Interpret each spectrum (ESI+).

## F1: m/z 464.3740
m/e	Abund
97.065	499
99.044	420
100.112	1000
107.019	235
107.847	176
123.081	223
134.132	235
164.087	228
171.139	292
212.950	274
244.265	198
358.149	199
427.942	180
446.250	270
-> Best ion formula, uncertain: C28H50NO4+. Estimated probability 0.80. tR 30.2 min.
Fragment ions: 97.065 C6H9O+; 99.044 C5H7O2+; 100.112 C6H14N+; 123.081 C8H11O+; 171.139 C10H19O2+

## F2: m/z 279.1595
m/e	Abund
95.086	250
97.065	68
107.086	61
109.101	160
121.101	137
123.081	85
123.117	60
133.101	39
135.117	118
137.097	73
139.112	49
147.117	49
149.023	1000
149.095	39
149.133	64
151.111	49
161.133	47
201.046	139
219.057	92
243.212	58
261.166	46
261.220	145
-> Ion C16H23O4+, likely [M+H]+ of C16H22O4; structure open. Likely class: Benzene and substituted derivatives. Estimated probability 0.95. tR 30.3 min.
Fragment ions: 95.086 C7H11+; 97.065 C6H9O+; 107.086 C8H11+; 109.101 C8H13+; 121.101 C9H13+; 123.081 C8H11O+; 123.117 C9H15+; 135.117 C10H15+; 137.097 C9H13O+; 139.112 C9H15O+; 147.117 C11H15+; 149.023 C8H5O3+; 149.133 C11H17+; 161.133 C12H17+
Candidates for C16H22O4 [M+H]+, with the chance of each: Dibutyl phthalate, CCCCOC(=O)c1ccccc1C(=O)OCCCC (20%); Diisobutyl phthalate, CC(C)COC(=O)c1ccccc1C(=O)OCC(C)C (11%); MEHP, CCCCC(CC)COC(=O)c1ccccc1C(=O)O (6%); Octyl hydrogen phthalate, CCCCCCCCOC(=O)c1ccccc1C(=O)O (4%); something else (59%)

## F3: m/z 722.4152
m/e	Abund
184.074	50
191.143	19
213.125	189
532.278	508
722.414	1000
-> Ion C42H57N3NaO6+, likely [M+Na]+ of C42H57N3O6; structure open. Likely class: Benzene and substituted derivatives. Estimated probability 0.89. tR 28.2 min.
Fragment ions: 184.074 C10H11NNaO+; 213.125 C13H18NaO+; 532.278 C29H39N3NaO5+; 722.414 precursor
Candidates for C42H57N3O6 [M+Na]+, with the chance of each: Antioxidant TH-1790, Cc1cc(C(C)(C)C)c(O)c(C)c1Cn1c(=O)n(Cc2c(C)cc(C(C)(C)C)c(O)c2C)c(=O)n(Cc2c(C)cc(C(C)(C)C)c(O)c2C)c1=O (30%); CCc1cc(Cn2c(=O)n(Cc3cc(CC)c(O)c(C(C)(C)C)c3)c(=O)n(Cc3cc(CC)c(O)c(C(C)(C)C)c3)c2=O)cc(C(C)(C)C)c1O (4%); CC(C)c1cc(Cn2c(=O)n(Cc3cc(C(C)C)c(O)c(C(C)C)c3)c(=O)n(Cc3cc(C(C)C)c(O)c(C(C)C)c3)c2=O)cc(C(C)C)c1O (4%); something else (62%)

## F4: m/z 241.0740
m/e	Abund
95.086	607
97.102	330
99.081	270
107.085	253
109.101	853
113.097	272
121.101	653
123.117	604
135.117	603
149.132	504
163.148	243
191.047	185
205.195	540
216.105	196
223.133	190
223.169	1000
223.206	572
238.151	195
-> Low-mass fragments fit 121.101 C9H13+, 113.097 C7H13O+, 109.101 C8H13+, 107.085 C8H11+, 99.081 C6H11O+, 97.102 C7H13+, 95.086 C7H11+. No confident formula. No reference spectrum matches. tR 29.2 min.

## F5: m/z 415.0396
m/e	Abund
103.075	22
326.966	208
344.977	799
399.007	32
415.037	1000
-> Reads as inorganic or metal-containing ion. Estimated probability 0.80. tR 27.4 min.

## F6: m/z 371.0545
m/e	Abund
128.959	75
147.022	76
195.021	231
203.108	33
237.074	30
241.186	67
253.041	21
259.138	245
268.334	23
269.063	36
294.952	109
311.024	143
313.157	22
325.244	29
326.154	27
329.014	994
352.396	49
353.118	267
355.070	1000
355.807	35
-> Reads as metal adduct ion. This scan alone may not settle the call. Estimated probability 0.76. tR 29.9 min.

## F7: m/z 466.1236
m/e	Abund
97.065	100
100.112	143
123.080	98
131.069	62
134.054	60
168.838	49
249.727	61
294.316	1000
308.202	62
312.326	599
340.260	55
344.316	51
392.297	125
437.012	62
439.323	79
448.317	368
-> Low-mass fragments fit 100.112 C6H14N+, 97.065 C6H9O+. No confident formula. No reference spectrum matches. tR 27.6 min.

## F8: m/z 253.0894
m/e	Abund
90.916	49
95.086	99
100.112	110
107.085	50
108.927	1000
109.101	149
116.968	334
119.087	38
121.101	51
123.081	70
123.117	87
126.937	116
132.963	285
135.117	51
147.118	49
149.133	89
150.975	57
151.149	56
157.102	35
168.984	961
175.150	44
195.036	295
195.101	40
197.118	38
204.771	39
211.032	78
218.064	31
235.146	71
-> Low-mass fragments fit 149.133 C11H17+, 135.117 C10H15+, 123.117 C9H15+, 123.081 C8H11O+, 121.101 C9H13+, 109.101 C8H13+, 95.086 C7H11+. No confident formula. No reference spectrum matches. tR 29.5 min.

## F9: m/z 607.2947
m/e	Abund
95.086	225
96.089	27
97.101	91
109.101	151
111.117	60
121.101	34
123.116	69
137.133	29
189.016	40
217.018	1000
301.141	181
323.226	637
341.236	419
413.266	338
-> Low-mass fragments fit 123.116 C9H15+, 111.117 C8H15+, 109.101 C8H13+, 97.101 C7H13+, 95.086 C7H11+. No confident formula. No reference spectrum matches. tR 30.4 min.

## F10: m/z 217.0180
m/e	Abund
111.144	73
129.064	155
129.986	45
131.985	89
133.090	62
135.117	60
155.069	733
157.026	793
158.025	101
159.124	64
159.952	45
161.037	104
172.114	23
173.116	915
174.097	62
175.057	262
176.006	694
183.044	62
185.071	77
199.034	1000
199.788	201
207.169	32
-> No confident formula. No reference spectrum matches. tR 30.1 min.

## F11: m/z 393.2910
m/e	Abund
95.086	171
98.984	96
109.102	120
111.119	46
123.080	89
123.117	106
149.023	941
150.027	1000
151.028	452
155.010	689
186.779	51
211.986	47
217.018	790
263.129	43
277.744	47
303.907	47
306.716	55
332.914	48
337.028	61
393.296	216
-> Low-mass fragments fit 123.117 C9H15+, 109.102 C8H13+, 95.086 C7H11+. No confident formula. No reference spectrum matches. tR 30.3 min.

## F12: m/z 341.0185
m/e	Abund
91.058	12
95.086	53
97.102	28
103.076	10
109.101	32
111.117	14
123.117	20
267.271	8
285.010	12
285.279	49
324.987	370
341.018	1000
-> Formula candidates: C10H15O9P2+ (score 0.55, explains 69%); C12H15KO7P+ (score 0.17, explains 69%). Top candidate: [M+H]+ of C10H14O9P2. Under C10H15O9P2+: main product ions: 324.987 C9H11O9P2+, 123.117 C9H15+, 109.101 C8H13+, 97.102 C7H13+, 95.086 C7H11+. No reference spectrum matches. tR 28.7 min.

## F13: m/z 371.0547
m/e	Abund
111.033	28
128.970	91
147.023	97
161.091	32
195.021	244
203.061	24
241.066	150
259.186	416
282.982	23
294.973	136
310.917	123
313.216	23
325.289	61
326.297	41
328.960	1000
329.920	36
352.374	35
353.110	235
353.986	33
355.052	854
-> Reads as metal adduct ion. This scan alone may not settle the call. Estimated probability 0.76. tR 27.8 min.

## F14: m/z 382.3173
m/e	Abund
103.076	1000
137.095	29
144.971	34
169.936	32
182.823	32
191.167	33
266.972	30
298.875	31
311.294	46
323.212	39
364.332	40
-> Low-mass fragments fit 103.076 C5H11O2+. No confident formula. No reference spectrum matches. tR 29.4 min.

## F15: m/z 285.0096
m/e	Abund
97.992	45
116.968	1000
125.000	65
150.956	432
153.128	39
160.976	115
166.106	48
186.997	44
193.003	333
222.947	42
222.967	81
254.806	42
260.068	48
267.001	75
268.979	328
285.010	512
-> Reads as inorganic or metal-containing ion. Estimated probability 0.80. tR 29.2 min.

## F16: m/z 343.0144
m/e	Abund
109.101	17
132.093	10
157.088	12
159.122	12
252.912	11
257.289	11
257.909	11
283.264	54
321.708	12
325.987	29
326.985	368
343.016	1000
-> Reads as inorganic or metal-containing ion. Estimated probability 0.80. tR 29.2 min.

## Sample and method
Species: Mus musculus
Acquired on: LTQ Orbitrap Velos Pro
Run details: treatment: mock inoculation (PBS); material: lung; method: lipidomics LC-MS/MS positive mode, LTQ Orbitrap Velos Pro; time: 7 days
Study: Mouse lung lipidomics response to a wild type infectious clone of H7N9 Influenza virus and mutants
